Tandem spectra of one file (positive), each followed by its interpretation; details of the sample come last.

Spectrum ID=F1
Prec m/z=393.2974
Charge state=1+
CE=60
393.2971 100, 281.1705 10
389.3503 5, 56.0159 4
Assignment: Ion formula probably C22H42NaO4+. This scan alone may not settle the call. tR 12.7 min.

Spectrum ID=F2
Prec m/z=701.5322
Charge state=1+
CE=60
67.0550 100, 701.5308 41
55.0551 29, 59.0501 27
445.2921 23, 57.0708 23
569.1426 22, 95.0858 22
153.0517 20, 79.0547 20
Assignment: By mass alone: 95.0858 C7H11+, 79.0547 C6H7+, 67.0550 C5H7+. No formula scored well. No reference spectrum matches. tR 12.7 min.

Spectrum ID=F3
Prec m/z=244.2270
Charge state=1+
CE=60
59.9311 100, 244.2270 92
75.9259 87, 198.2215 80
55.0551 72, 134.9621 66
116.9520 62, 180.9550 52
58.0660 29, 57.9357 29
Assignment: Likely formula C14H29NO2 ([M+H]+, ion C14H30NO2+). Some main peaks are unassigned, so the spectrum may be mixed. tR 12.8 min.

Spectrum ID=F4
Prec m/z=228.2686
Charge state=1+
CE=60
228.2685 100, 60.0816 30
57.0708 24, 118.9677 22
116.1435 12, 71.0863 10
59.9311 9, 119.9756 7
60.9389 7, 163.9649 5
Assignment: Ion formula probably C15H34N+. Likely class: Organonitrogen compounds. (p = 0.81). tR 12.8 min.
Annotated peaks: 228.2685: precursor; 116.1435: C7H18N+; 71.0863: C5H11+; 60.0816: C3H10N+; 57.0708: C4H9+

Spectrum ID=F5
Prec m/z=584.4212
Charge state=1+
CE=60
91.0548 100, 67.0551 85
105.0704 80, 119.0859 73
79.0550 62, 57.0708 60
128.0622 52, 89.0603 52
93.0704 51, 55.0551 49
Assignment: By mass alone: 119.0859 C9H11+, 105.0704 C8H9+, 93.0704 C7H9+, 91.0548 C7H7+, 89.0603 C4H9O2+, 79.0550 C6H7+. Possible markers: 91.0548 (benzyl or tropylium), 89.0603 (polyethylene glycol unit). No formula scored well. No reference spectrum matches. tR 12.8 min.

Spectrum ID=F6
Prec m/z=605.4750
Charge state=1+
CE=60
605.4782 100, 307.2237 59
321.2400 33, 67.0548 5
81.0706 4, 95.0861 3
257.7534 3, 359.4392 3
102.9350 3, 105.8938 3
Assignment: By mass alone: 95.0861 C7H11+, 81.0706 C6H9+, 67.0548 C5H7+. No formula scored well. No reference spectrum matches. tR 12.9 min.

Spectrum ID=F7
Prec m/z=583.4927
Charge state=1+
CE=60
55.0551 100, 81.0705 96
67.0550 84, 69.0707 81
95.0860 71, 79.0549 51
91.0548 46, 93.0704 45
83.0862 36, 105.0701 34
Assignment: By mass alone: 105.0701 C8H9+, 95.0860 C7H11+, 93.0704 C7H9+, 91.0548 C7H7+, 83.0862 C6H11+, 81.0705 C6H9+, 79.0549 C6H7+, 69.0707 C5H9+, 67.0550 C5H7+. Possible markers: 91.0548 (benzyl or tropylium). No formula scored well. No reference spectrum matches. tR 12.9 min.

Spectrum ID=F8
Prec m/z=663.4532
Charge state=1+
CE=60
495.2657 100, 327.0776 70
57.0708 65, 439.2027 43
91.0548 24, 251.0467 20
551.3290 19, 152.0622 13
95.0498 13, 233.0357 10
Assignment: By mass alone: 95.0498 C6H7O+, 91.0548 C7H7+. Possible markers: 91.0548 (benzyl or tropylium). No formula scored well. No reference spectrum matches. tR 12.9 min.

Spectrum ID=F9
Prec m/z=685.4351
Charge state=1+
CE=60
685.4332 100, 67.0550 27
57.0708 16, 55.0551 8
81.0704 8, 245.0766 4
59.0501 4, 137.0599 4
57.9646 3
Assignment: By mass alone: 81.0704 C6H9+, 67.0550 C5H7+. No formula scored well. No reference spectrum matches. tR 12.9 min.

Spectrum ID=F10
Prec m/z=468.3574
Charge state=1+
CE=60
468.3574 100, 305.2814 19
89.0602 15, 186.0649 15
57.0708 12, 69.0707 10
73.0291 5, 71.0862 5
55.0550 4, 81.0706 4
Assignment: By mass alone: 89.0602 C4H9O2+, 81.0706 C6H9+, 73.0291 C3H5O2+, 71.0862 C5H11+, 69.0707 C5H9+. Possible markers: 89.0602 (polyethylene glycol unit). No formula scored well. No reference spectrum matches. tR 12.9 min.

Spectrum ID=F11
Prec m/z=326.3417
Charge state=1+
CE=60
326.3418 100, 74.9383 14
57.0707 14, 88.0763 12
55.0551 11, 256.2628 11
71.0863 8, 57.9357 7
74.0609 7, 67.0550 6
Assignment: Ion formula C21H44NO+; adduct and structure open. (p = 1.00). tR 12.9 min.
Annotated peaks: 326.3418: precursor; 88.0763: C4H10NO+; 74.0609: C3H8NO+; 71.0863: C5H11+; 67.0550: C5H7+; 57.0707: C4H9+; 55.0551: C4H7+

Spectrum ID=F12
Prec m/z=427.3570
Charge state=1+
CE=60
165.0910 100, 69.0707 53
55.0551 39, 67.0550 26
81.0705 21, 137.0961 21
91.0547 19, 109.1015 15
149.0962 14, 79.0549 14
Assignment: Tentatively CC(C)=CCCC(C)=CCCC(C)CCCC1(C)CCc2c(C)c(O)c(C)c(C)c2O1 or a related isomer (C29H46O2, [M+H]+). Likely class: Prenol lipids. (p = 0.51). tR 13.0 min.
Annotated peaks: 165.0910: C10H13O2+; 149.0962: C10H13O+; 137.0961: C9H13O+; 109.1015: C8H13+; 91.0547: C7H7+; 81.0705: C6H9+; 79.0549: C6H7+; 69.0707: C5H9+; 67.0550: C5H7+; 55.0551: C4H7+
Possible structures for C29H46O2 [M+H]+ (probability): CC(C)=CCCC(C)=CCCC(C)CCCC1(C)CCc2c(C)c(O)c(C)c(C)c2O1, p=0.32; not listed, p=0.68

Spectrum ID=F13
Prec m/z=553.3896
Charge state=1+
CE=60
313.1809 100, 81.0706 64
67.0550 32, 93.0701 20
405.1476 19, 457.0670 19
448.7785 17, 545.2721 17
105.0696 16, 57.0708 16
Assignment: By mass alone: 93.0701 C7H9+, 81.0706 C6H9+, 67.0550 C5H7+. No formula scored well. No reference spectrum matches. tR 13.0 min.

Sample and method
Sample origin: Rattus norvegicus
Instrument: Thermo Q Exactive Orbitrap
Treatment: Rhododendron molle extract
Dose: 0.07875 g/kg body weight
Health: CCl4-induced liver fibrosis
Material: feces
Time: 2 weeks
Dataset: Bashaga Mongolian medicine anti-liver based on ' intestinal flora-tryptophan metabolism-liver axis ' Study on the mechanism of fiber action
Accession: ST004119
